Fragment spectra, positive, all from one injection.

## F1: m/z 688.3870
strong (>30%): 86.0963 [C5H12N+]
medium (5-30%): 557.2919 [C24H41N6O9+ (C6H13NO2 lost)] 539.2812 [C24H39N6O8+ (C6H15NO3 lost)] 371.1915 258.1077 [C10H16N3O5+] 242.1496 [C11H20N3O3+] 225.1231 [C11H17N2O3+] 208.0962 [C11H14NO3+] 199.0715 131.1177 [C6H15N2O+] 84.0806 [C5H10N+] 84.0442 [C4H6NO+] 72.0807 [C4H10N+] 70.0651 [C4H8N+]
weak (<5%): 688.3785 [C30H54N7O11+ (precursor)] 529.2971 [C23H41N6O8+ (C7H13NO3 lost)] 159.1135 [C7H15N2O2+] 101.0710 [C4H9N2O+]
Result: Likely formula C30H53N7O11 ([M+H]+, ion C30H54N7O11+). Retention 241 s.

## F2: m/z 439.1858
strong (>30%): 439.1859 [C24H27N2O6+ (precursor)] 323.0903 [C19H15O5+ (C5H12N2O lost)] 256.0599 [C14H10NO4+ (C10H17NO2 lost)] 201.0529 147.0438 [C9H7O2+] 72.0807 [C4H10N+]
medium (5-30%): 422.1591 [C24H24NO6+ (NH3 lost)] 298.1067 [C17H16NO4+ (C7H11NO2 lost)] 293.2057 292.2020 291.0659 263.0696 [C17H11O3+ (C7H16N2O3 lost)] 205.1049 204.1019 [C12H14NO2+] 148.0472 119.0491 [C8H7O+] 86.0962 [C5H12N+] 70.0650 [C4H8N+]
Result: Likely formula C24H26N2O6 ([M+H]+, ion C24H27N2O6+). A better scan would help confirm this. Retention 242 s.

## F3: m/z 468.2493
strong (>30%): 468.2482 [C26H34N3O5+ (precursor)] 292.2004 [C16H26N3O2+ (C10H8O3 lost)] 234.1116 [C13H16NO3+] 204.1014 [C12H14NO2+] 177.0546 [C10H9O3+] 147.0438 [C9H7O2+] 145.0284 [C9H5O2+] 72.0806 [C4H10N+]
medium (5-30%): 322.2119 [C17H28N3O3+ (C9H6O2 lost)] 304.2010 [C17H26N3O2+ (C9H8O3 lost)] 275.1751 [C16H23N2O2+ (C10H11NO3 lost)] 239.1176 [C15H15N2O+] 219.8863 124.0396 [C6H6NO2+] 119.0490 [C8H7O+] 117.0331 [C8H5O+] 84.0806 [C5H10N+] 70.0650 [C4H8N+]
Result: [M+H]+ of C26H33N3O5; a weak lead is COc1cc(C=CC(=O)NCCCNCCCCNC(=O)C=Cc2ccc(O)cc2)ccc1O or something close to it. Retention 243 s.
Possible structures for C26H33N3O5 [M+H]+ (probability): COc1cc(C=CC(=O)N(CCCCN)CCCNC(=O)C=Cc2ccc(O)cc2)ccc1O (0.18) | COc1cc(C=CC(=O)NCCCN(CCCCN)C(=O)C=Cc2ccc(O)cc2)ccc1O (0.10) | COc1cc(C=CC(=O)NCCCCNCCCNC(=O)C=Cc2ccc(O)cc2)ccc1O (0.04) | COc1cc(C=CC(=O)NCCCNCCCCNC(=O)C=Cc2ccc(O)cc2)ccc1O (0.04) | none of these (0.64)

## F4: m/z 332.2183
strong (>30%): 201.1235 [C9H17N2O3+ (C6H13NO2 lost)] 173.1283 [C8H17N2O2+ (C7H13NO3 lost)] 86.0963 [C5H12N+]
medium (5-30%): 269.0997 259.1894 [C14H27O4+ (CH3N3O lost)] 225.0753 203.1272 [C10H19O4+ (C5H11N3O lost)] 179.0702 [C10H11O3+ (C5H19N3O2 lost)] 139.1117 [C9H15O+ (C6H15N3O4 lost)] 132.1023 [C6H14NO2+] 121.1011 [C9H13+] 87.0552 [C3H7N2O+] 70.0651 [C4H8N+] 60.0445 [C2H6NO+]
weak (<5%): 197.1739 135.9484 128.1070 [C7H14NO+] 79.0541 [C6H7+]
Result: [M+H]+ of C15H29N3O5; a weak lead is Ser-Ile-Leu, CCC(C)C(NC(=O)C(N)CO)C(=O)NC(CC(C)C)C(=O)O or something close to it. Retention 244 s.
Possible structures for C15H29N3O5 [M+H]+ (probability): Ser-Ile-Ile, CCC(C)C(NC(=O)C(NC(=O)C(N)CO)C(C)CC)C(=O)O (0.16) | Ser-Ile-Leu, CCC(C)C(NC(=O)C(N)CO)C(=O)NC(CC(C)C)C(=O)O (0.10) | Ser-Leu-Leu, CC(C)CC(NC(=O)C(CC(C)C)NC(=O)C(N)CO)C(=O)O (0.04) | Ser-Leu-Ile, CCC(C)C(NC(=O)C(CC(C)C)NC(=O)C(N)CO)C(=O)O (0.04) | none of these (0.66)

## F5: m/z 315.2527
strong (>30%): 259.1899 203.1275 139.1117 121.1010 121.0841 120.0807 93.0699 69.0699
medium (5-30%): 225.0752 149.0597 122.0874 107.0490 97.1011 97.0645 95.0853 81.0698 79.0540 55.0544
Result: Neutral losses: C4H8 to 259.1899. Small ions: 139.1117 C9H15O+, 120.0807 C8H10N+, 107.0490 C7H7O+, 97.1011 C7H13+, 97.0645 C6H9O+, 95.0853 C7H11+, 93.0699 C7H9+, 81.0698 C6H9+, 79.0540 C6H7+, 69.0699 C5H9+, 55.0544 C4H7+. Retention 246 s.

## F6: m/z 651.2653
strong (>30%): 589.2632 [C32H37N4O7+ (CH2O3 lost)] 303.1334 [C16H19N2O4+] 287.1383 [C16H19N2O3+] 148.0755 [C9H10NO+] 140.0705 [C7H10NO2+] 122.0599 [C7H8NO+]
medium (5-30%): 615.2425 [C33H35N4O8+ (2 H2O lost)] 448.1856 [C25H26N3O5+] 347.1623 313.1179 [C17H17N2O4+] 285.1231 [C16H17N2O3+] 243.1122 [C14H15N2O2+] 146.0599 [C9H8NO+] 94.0651 [C6H8N+] 86.0963 [C5H12N+] 84.0807 [C5H10N+] 70.0650 [C4H8N+] 69.0698 [C5H9+]
Result: Likely formula C33H38N4O10 ([M+H]+, ion C33H39N4O10+). Retention 248 s.

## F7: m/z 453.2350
strong (>30%): 435.3319 209.1645 [C12H21N2O+] 114.0912 [C6H12NO+] 96.0806 [C6H10N+] 84.0806 [C5H10N+]
medium (5-30%): 425.2372 348.1894 347.2066 322.2484 320.1961 243.1485 [C15H19N2O+] 228.1582 [C12H22NO3+] 226.1906 215.1531 [C14H19N2+] 113.1071 [C6H13N2+] 79.0540 [C6H7+] 70.0650 [C4H8N+] 69.0698 [C5H9+]
Result: Ion formula probably C19H38N2O8P+. This ion alone may not settle the call. Retention 249 s.

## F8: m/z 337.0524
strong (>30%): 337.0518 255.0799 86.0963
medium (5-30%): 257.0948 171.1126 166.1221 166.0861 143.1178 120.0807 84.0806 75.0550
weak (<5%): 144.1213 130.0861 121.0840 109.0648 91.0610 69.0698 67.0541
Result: Neutral losses: SO3 to 257.0948. Small ions: 130.0861 C6H12NO2+, 120.0807 C8H10N+, 109.0648 C7H9O+, 86.0963 C5H12N+, 84.0806 C5H10N+, 75.0550 C2H7N2O+, 69.0698 C5H9+, 67.0541 C5H7+. Retention 249 s.

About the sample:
Source: Mus musculus
Mass spectrometer: Q Exactive
Run details: material: feces; extract: 70% methanol
Data set: BAAT knockout mouse metabolome
Keywords: Mouse, bile acid, BAAT
